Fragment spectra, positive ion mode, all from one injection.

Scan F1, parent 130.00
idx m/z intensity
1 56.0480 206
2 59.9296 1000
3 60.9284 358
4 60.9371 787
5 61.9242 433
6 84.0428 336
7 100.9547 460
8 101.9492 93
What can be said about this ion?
Likely inorganic or metal-containing ion. Estimated probability 0.80. RT = 14.3 min

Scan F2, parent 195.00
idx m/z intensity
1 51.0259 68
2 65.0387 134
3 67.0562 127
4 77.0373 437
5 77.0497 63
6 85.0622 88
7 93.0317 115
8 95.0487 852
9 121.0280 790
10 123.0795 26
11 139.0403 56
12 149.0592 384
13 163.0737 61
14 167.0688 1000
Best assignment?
Fragments with one fitting formula: 121.0280 C7H5O2+. No formula scored well. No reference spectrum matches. RT = 14.3 min

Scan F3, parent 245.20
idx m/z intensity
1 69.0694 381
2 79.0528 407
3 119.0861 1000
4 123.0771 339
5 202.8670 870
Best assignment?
Likely inorganic or metal-containing ion. This scan alone may not settle the call. Estimated probability 0.78. RT = 14.3 min

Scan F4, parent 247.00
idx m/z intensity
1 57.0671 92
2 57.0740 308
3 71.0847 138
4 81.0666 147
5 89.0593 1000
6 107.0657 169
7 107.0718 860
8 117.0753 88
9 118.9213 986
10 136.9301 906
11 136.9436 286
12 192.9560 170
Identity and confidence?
Likely inorganic or metal-containing ion. This scan alone may not settle the call. Estimated probability 0.78. RT = 14.3 min

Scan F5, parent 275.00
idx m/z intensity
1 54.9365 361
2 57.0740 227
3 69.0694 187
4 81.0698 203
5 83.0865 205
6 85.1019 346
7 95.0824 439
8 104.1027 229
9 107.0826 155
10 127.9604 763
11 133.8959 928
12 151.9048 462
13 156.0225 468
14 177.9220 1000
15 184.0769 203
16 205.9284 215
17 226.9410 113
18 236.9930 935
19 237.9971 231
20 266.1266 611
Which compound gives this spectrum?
Likely inorganic or metal-containing ion. This scan alone may not settle the call. Estimated probability 0.78. RT = 14.3 min

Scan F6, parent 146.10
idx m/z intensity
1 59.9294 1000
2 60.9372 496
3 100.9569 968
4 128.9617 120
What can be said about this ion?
Likely inorganic or metal-containing ion. Estimated probability 0.80. RT = 14.3 min

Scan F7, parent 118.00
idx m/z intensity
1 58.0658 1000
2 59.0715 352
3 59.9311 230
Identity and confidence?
Likely inorganic or metal-containing ion. This scan alone may not settle the call. Estimated probability 0.78. RT = 14.4 min

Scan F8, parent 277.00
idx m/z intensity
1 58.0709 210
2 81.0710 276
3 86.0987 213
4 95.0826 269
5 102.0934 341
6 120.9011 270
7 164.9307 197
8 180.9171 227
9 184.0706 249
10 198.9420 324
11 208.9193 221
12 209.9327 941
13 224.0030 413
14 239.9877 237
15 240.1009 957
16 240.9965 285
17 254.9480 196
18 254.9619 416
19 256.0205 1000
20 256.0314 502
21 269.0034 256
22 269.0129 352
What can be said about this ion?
No formula scored well. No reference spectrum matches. RT = 14.4 min

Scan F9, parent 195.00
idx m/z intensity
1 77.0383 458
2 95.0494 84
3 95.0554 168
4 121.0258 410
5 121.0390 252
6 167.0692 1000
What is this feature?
No formula scored well. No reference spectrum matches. RT = 14.4 min

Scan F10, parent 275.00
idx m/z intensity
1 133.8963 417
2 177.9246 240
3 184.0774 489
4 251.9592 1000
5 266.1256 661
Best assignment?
Likely inorganic or metal-containing ion. This scan alone may not settle the call. Estimated probability 0.78. RT = 14.4 min

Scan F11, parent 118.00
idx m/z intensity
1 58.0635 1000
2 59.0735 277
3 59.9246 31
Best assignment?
Likely inorganic or metal-containing ion. This scan alone may not settle the call. Estimated probability 0.78. RT = 14.4 min

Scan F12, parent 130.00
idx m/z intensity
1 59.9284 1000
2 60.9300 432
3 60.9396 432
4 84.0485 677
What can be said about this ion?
Likely inorganic or metal-containing ion. This scan alone may not settle the call. Estimated probability 0.78. RT = 14.4 min

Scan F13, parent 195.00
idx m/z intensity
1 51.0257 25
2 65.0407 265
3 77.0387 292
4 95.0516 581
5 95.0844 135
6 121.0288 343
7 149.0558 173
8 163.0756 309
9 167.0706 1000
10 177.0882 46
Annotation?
No formula scored well. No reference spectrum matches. RT = 14.4 min

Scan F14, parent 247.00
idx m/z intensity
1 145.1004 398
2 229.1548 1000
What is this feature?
Likely inorganic or metal-containing ion. This scan alone may not settle the call. Estimated probability 0.78. RT = 14.4 min

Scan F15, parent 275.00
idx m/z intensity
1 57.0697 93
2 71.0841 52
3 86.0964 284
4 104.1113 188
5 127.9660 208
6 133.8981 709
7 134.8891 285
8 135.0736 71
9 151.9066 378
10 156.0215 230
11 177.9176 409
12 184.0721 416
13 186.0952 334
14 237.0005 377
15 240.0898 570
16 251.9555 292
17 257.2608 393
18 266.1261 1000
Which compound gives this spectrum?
Likely inorganic or metal-containing ion. This scan alone may not settle the call. Estimated probability 0.78. RT = 14.4 min

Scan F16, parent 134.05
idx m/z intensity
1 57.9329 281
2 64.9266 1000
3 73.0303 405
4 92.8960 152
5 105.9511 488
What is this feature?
Likely inorganic or metal-containing ion. This scan alone may not settle the call. Estimated probability 0.78. RT = 14.4 min

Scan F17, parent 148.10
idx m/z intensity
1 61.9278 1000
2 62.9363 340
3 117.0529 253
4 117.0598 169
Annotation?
Likely inorganic or metal-containing ion. This scan alone may not settle the call. Estimated probability 0.78. RT = 14.4 min

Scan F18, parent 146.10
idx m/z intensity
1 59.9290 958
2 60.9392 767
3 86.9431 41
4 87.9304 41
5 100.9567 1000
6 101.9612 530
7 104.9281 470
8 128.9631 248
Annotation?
Likely inorganic or metal-containing ion. Estimated probability 0.80. RT = 14.4 min

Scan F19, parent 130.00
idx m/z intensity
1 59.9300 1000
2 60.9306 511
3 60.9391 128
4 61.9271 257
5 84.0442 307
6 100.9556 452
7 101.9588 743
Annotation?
Likely inorganic or metal-containing ion. Estimated probability 0.80. RT = 14.4 min

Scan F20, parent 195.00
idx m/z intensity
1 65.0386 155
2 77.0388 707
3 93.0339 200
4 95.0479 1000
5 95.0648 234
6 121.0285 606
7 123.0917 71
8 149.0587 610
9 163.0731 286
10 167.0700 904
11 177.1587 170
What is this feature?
No formula scored well. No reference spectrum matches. RT = 14.5 min

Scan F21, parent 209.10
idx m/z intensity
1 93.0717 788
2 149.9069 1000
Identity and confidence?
Likely inorganic or metal-containing ion. This scan alone may not settle the call. Estimated probability 0.78. RT = 14.5 min

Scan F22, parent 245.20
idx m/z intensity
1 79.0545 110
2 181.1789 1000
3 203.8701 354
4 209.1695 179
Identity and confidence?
Likely inorganic or metal-containing ion. This scan alone may not settle the call. Estimated probability 0.78. RT = 14.5 min

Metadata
Organism or sample type: Mus musculus
Acquired on: ABI Sciex 5600 TripleTOF
Preparation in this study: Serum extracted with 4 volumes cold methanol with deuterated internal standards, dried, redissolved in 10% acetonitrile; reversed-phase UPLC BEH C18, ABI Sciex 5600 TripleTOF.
Sample metadata: material: serum; treatment: none (chow diet); genotype: wild type
Study: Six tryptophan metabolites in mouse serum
